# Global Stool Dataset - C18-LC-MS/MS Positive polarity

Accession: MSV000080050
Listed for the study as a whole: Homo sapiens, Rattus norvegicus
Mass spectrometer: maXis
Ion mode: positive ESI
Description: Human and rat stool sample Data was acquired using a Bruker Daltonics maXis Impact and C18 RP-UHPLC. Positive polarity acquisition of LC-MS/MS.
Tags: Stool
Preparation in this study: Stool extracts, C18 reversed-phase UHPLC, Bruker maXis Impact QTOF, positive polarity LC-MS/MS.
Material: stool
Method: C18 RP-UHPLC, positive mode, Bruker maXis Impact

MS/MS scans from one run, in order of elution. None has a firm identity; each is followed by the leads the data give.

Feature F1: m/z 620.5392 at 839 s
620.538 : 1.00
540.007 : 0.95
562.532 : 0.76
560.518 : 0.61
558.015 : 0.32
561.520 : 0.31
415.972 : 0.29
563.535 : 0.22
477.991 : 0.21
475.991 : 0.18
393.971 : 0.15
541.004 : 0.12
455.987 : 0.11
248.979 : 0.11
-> Reads as inorganic or metal-containing ion. (p = 0.80)

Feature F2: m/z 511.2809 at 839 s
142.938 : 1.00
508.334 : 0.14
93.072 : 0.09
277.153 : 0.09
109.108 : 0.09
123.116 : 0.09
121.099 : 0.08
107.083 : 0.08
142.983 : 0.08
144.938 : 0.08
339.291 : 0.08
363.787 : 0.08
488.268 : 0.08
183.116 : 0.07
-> By mass alone: 123.116 C9H15+. Formula: undetermined. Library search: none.

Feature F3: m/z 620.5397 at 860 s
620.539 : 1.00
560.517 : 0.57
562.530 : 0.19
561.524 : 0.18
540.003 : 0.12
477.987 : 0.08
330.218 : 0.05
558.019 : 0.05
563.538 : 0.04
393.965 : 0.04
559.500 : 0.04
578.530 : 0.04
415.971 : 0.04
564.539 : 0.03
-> Reads as inorganic or metal-containing ion. This scan alone may not settle the call. (p = 0.78)

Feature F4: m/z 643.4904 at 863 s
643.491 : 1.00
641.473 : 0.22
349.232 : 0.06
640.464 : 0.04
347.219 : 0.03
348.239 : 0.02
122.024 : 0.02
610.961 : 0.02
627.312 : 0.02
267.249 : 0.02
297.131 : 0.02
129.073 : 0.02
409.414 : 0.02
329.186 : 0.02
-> Formula: undetermined. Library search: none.

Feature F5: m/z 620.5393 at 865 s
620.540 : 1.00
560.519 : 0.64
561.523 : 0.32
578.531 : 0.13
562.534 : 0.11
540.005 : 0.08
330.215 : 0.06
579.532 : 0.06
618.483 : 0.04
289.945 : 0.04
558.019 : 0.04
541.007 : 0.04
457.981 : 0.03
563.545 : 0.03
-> Reads as inorganic or metal-containing ion. (p = 0.80)

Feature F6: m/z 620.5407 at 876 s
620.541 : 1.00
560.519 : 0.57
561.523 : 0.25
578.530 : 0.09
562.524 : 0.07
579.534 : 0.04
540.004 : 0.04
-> Reads as inorganic or metal-containing ion. (p = 0.80)

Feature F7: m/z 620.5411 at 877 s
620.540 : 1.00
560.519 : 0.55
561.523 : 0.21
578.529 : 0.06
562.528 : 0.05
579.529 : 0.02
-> Reads as inorganic or metal-containing ion. (p = 0.80)

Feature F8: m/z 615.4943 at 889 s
615.496 : 1.00 (C37H68NaO5+ (precursor))
613.481 : 0.59
319.222 : 0.33 (C18H32NaO3+)
317.208 : 0.21
321.239 : 0.19 (C18H34NaO3+)
322.241 : 0.14
333.238 : 0.12 (C19H34NaO3+)
320.227 : 0.10
560.517 : 0.07
323.258 : 0.05 (C20H35O3+)
318.215 : 0.04
317.250 : 0.04
334.241 : 0.04
126.154 : 0.04
-> Ion formula probably C37H68NaO5+. (p = 0.54)

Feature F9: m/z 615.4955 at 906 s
615.496 : 1.00 (C37H68NaO5+ (precursor))
319.224 : 0.72
321.238 : 0.23 (C18H34NaO3+)
613.478 : 0.17
320.226 : 0.13
322.243 : 0.08
145.077 : 0.05
343.221 : 0.05
445.371 : 0.05
225.050 : 0.05
121.108 : 0.05
307.669 : 0.04
315.196 : 0.04
316.027 : 0.04
-> Ion formula probably C37H68NaO5+. (p = 0.54)

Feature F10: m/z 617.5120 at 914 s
617.512 : 1.00 (C37H70NaO5+ (precursor))
321.240 : 0.38
615.495 : 0.12
322.243 : 0.10
323.253 : 0.08 (C18H36NaO3+)
319.225 : 0.05
317.242 : 0.02 (C19H34NaO2+)
320.226 : 0.02
324.257 : 0.02
335.248 : 0.02
-> Ion formula probably C37H70NaO5+. (p = 0.73)

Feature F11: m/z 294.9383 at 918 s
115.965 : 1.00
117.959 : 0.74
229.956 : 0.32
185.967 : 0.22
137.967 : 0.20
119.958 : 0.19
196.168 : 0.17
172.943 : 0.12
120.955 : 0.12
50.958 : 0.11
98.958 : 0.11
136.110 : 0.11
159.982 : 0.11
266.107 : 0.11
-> Reads as inorganic or metal-containing ion. (p = 0.65)

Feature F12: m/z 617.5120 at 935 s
321.239 : 1.00
617.512 : 0.95 (C37H70NaO5+ (precursor))
322.245 : 0.28
615.496 : 0.11
559.065 : 0.05
450.224 : 0.05
261.073 : 0.05
278.001 : 0.05
573.382 : 0.05
319.226 : 0.04 (C20H31O3+)
205.104 : 0.04
320.367 : 0.04
291.240 : 0.04
120.093 : 0.04
-> Ion formula probably C37H70NaO5+. This scan alone may not settle the call. (p = 0.71)

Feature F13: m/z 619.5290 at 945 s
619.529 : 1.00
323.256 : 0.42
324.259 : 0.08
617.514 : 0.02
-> Ion formula probably C37H72NaO5+. (p = 0.60).
Candidates for C37H72O5 [M+Na]+, with the chance of each: (18-methoxy-18-oxooctadecan-7-yl) 12-hydroxyoctadecanoate, CCCCCCC(O)CCCCCCCCCCC(=O)OC(CCCCCC)CCCCCCCCCCC(=O)OC 0.30; something else 0.70

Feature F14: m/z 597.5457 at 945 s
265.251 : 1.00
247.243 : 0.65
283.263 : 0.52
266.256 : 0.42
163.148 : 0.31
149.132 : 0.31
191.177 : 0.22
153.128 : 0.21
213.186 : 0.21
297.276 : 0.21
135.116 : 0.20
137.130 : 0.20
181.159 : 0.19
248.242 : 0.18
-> Ion formula probably C37H73O5+.

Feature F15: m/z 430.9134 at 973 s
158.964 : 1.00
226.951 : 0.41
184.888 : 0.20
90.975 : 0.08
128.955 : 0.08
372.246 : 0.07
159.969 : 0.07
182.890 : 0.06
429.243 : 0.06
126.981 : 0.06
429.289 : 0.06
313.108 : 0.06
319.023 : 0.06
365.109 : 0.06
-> Reads as inorganic or metal-containing ion. This scan alone may not settle the call. (p = 0.77)

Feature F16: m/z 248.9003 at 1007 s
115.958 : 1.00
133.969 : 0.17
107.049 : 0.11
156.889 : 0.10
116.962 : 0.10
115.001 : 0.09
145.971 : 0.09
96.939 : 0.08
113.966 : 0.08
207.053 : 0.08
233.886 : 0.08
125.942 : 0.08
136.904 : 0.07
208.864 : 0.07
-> Reads as inorganic or metal-containing ion. (p = 0.65)

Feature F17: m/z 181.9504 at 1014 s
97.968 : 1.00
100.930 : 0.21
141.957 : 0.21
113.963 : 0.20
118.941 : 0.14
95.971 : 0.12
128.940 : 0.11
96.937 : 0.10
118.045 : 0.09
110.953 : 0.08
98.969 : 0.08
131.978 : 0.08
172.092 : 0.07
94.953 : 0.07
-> Reads as inorganic or metal-containing ion. (p = 0.80)
